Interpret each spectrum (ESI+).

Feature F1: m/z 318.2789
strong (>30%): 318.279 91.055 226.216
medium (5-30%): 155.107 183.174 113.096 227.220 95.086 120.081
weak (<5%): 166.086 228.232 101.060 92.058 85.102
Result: C21H36NO+; most likely C21H36NO as [M]+. No structure assigned. RT = 259 s.
Ranked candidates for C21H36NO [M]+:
  CC(=O)CCCCCCCCCC[N+](C)(C)Cc1ccccc1 (in silico), p=0.10
  something else, p=0.90

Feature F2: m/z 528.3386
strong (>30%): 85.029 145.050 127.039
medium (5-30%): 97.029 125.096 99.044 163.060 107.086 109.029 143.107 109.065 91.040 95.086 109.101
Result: [M+NH4]+ of C24H46O11; a weak lead is CCCCCCCCCCCCOC1OC(CO)C(OC2OC(CO)C(O)C(O)C2O)C(O)C1O or something close to it. RT = 261 s.
Ranked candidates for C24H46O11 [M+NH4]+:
  CCCCCCCCCCCCOC1OC(COC2OC(CO)C(O)C(O)C2O)C(O)C(O)C1O, p=0.06
  CCCCCCCCCCCCOC1OC(CO)C(OC2OC(CO)C(O)C(O)C2O)C(O)C1O, p=0.04
  something else, p=0.90

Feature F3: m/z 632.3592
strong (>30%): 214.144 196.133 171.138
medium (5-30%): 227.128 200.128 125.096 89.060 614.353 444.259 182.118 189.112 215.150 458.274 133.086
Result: Fragments with one fitting formula: 171.138 C10H19O2+, 125.096 C8H13O+, 89.060 C4H9O2+. Commonly read as 89.060 (polyethylene glycol unit), though other structures fit. RT = 258 s

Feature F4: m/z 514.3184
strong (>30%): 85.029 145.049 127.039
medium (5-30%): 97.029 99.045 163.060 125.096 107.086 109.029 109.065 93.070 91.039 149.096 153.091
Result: Fragments with one fitting formula: 127.039 C6H7O3+, 97.029 C5H5O2+, 85.029 C4H5O2+. Ranked ion formulas (unconfirmed): C27H48NO6S+ 0.52. Top candidate: [M+H]+ of C27H47NO6S. RT = 260 s

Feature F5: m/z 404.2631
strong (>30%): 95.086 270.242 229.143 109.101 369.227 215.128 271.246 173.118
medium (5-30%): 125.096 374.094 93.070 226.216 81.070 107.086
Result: Precursor loses H2O + NH3 to 369.227. Fragments: 369.227 C20H33O6+, 270.242 C16H32NO2+, 229.143 C12H21O4+, 215.128 C11H19O4+, 109.101 C8H13+, 95.086 C7H11+. Ion formula probably C20H38NO7+. RT = 265 s

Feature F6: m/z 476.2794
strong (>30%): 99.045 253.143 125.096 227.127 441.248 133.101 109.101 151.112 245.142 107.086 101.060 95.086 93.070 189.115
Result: Fragments with one fitting formula: 125.096 C8H13O+, 109.101 C8H13+, 99.045 C5H7O2+. Ranked ion formulas (unconfirmed): C30H38NO4+ 0.88. Top candidate: [M+H]+ of C30H37NO4. RT = 264 s

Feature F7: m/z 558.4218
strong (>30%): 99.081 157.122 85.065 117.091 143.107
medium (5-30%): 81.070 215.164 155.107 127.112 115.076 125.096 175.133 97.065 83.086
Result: Main product ions: 157.122 C9H17O2+, 143.107 C8H15O2+, 117.091 C6H13O2+, 99.081 C6H11O+, 85.065 C5H9O+, 81.070 C6H9+. [M+NH4]+ of C27H56O10; a weak lead is PPG (9), CC(O)COC(C)COC(C)COC(C)COC(C)COC(C)COC(C)COC(C)COC(C)CO or something close to it. RT = 260 s.
Ranked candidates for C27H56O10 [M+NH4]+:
  PPG (9), CC(O)COC(C)COC(C)COC(C)COC(C)COC(C)COC(C)COC(C)COC(C)CO, p=0.17
  something else, p=0.83

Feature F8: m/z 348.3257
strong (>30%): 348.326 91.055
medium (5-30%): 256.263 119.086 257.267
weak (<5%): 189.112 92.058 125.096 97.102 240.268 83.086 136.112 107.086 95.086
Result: C23H42NO+; most likely C23H42NO as [M]+. No structure assigned. RT = 266 s

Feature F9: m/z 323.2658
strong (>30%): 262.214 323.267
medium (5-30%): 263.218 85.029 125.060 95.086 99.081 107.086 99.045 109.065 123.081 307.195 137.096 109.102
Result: [M+Na]+ of C17H36N2O2; a weak lead is lauramidopropyl dimethylamine oxide, CCCCCCCCCCCC(=O)NCCC[N+](C)(C)[O-] or something close to it. This ion alone may not settle the call. RT = 265 s

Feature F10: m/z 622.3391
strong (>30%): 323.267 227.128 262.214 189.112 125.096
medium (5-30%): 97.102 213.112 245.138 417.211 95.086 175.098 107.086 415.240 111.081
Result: Fragments with one fitting formula: 125.096 C8H13O+, 97.102 C7H13+, 95.086 C7H11+. RT = 263 s

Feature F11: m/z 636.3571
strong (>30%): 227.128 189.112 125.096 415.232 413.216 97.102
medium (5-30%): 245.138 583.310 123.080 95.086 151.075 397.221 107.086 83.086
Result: Ion formula probably C30H54NO13+. RT = 263 s

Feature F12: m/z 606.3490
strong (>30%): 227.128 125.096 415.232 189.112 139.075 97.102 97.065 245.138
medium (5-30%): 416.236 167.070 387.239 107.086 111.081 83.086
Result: Ion formula probably C29H52NO12+. RT = 262 s

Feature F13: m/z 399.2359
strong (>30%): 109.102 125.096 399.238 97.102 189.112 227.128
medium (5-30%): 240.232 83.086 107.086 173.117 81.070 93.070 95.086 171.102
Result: Peaks explained: 125.096 C8H13O+, 109.102 C8H13+. C21H35O7+; most likely C21H34O7 as [M+H]+. No structure assigned. RT = 257 s

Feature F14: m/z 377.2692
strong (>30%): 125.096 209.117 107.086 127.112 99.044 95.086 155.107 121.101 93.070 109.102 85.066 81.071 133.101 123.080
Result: Ion formula probably C23H37O4+. A better scan would help confirm this. RT = 256 s

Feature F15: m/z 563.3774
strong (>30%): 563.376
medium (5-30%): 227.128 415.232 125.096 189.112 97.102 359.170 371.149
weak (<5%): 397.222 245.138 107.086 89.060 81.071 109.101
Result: C27H56NaO10+; most likely C27H56O10 as [M+Na]+. No structure assigned. This ion alone may not settle the call. RT = 263 s

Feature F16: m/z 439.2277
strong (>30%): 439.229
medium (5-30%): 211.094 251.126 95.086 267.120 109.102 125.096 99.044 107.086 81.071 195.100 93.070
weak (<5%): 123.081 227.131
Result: Ion formula probably C21H36NaO8+. A better scan would help confirm this. RT = 255 s

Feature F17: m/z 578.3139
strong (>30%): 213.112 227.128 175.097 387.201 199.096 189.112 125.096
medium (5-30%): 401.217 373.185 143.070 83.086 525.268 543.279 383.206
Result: Precursor loses H2O + NH3 to 543.279. Ion formula probably C27H48NO12+. RT = 265 s

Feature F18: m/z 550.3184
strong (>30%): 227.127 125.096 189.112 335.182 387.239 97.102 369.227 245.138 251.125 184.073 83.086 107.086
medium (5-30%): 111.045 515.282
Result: Precursor loses H2O + NH3 to 515.282. Fragments with one fitting formula: 125.096 C8H13O+, 97.102 C7H13+, 83.086 C6H11+. RT = 259 s

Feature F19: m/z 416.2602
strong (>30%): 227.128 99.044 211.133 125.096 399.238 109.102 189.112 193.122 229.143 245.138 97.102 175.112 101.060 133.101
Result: Fragments with one fitting formula: 125.096 C8H13O+, 109.102 C8H13+, 99.044 C5H7O2+. RT = 260 s

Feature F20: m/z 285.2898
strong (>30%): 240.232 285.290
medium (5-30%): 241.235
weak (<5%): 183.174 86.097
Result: Precursor loses C2H7N to 240.232. Likely N-[3-(Dimethylamino)propyl]dodecanamide, CCCCCCCCCCCC(=O)NCCCN(C)C or a close isomer (C17H36N2O, [M+H]+). RT = 263 s.
Ranked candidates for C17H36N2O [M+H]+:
  N-[3-(Dimethylamino)propyl]dodecanamide, CCCCCCCCCCCC(=O)NCCCN(C)C, p=0.90
  something else, p=0.10

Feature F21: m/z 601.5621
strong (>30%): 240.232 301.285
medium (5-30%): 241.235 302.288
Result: Ion formula probably C34H73N4O4+. RT = 264 s.
Ranked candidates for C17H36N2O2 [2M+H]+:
  lauramidopropyl dimethylamine oxide, CCCCCCCCCCCC(=O)NCCC[N+](C)(C)[O-], p=0.30
  something else, p=0.70

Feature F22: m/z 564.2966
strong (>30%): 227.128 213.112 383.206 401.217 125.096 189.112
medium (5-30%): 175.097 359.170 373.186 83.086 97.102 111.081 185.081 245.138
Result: Fragments with one fitting formula: 125.096 C8H13O+, 97.102 C7H13+, 83.086 C6H11+. RT = 256 s

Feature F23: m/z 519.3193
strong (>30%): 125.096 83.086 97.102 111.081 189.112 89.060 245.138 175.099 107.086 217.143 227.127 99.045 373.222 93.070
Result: Fragments with one fitting formula: 125.096 C8H13O+, 97.102 C7H13+, 83.086 C6H11+. Ranked ion formulas (unconfirmed): C25H48N2O7P+ 0.16. RT = 259 s

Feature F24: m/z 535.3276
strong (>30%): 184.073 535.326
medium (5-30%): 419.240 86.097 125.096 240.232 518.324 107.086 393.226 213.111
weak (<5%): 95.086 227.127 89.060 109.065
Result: Fragments with one fitting formula: 125.096 C8H13O+, 107.086 C8H11+, 86.097 C5H12N+. Ranked ion formulas (unconfirmed): C31H43N4O4+ 0.13. RT = 256 s

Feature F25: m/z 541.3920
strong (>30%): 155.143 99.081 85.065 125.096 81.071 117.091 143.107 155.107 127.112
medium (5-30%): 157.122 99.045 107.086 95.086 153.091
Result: Tentatively PPG (9), CC(O)COC(C)COC(C)COC(C)COC(C)COC(C)COC(C)COC(C)COC(C)CO (C27H56O10, [M+H]+). A better scan would help confirm this. RT = 261 s.
Ranked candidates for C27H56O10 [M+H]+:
  PPG (9), CC(O)COC(C)COC(C)COC(C)COC(C)COC(C)COC(C)COC(C)COC(C)CO, p=0.51
  something else, p=0.49

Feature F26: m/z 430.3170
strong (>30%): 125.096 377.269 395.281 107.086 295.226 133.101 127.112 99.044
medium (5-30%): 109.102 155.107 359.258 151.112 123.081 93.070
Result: Precursor loses H2O + NH3 to 395.281. Assigned ions: 377.269 C23H37O4+, 125.096 C8H13O+. C23H44NO6+; most likely C23H40O6 as [M+NH4]+. No structure assigned. RT = 255 s

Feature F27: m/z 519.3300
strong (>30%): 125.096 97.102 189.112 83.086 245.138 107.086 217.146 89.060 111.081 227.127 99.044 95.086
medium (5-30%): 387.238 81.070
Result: Ion formula probably C30H47O7+. A better scan would help confirm this. RT = 260 s.
Ranked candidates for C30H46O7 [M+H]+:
  Cucurbitacin F, CC(C)(O)C=CC(=O)C(C)(O)C1C(O)CC2(C)C3CC=C4C(CC(O)C(O)C4(C)C)C3(C)C(=O)CC12C, p=0.22
  Saponaceolide A, C=C1CCC(CCC2CCC3(OC2)OC2(O)CCC3(C)OC2(C)C)C(C)(C)C1CC=C1C(=O)OCC1O, p=0.04
  something else, p=0.74

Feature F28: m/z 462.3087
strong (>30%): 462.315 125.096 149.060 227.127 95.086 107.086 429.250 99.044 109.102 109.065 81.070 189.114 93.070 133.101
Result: Fragments with one fitting formula: 125.096 C8H13O+, 107.086 C8H11+, 95.086 C7H11+. RT = 261 s

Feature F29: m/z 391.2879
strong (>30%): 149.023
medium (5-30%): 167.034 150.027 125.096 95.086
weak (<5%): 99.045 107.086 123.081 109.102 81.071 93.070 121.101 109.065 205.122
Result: Fragments with one fitting formula: 125.096 C8H13O+, 95.086 C7H11+. Ranked ion formulas (unconfirmed): C21H43O4S+ 0.22. RT = 266 s

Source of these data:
Listed for the study as a whole: Homo sapiens, environmental samples
Mass spectrometer: Orbitrap (Q-Exactive)
Preparation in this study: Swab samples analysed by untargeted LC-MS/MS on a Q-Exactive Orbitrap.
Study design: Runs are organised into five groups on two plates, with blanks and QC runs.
Material: swab
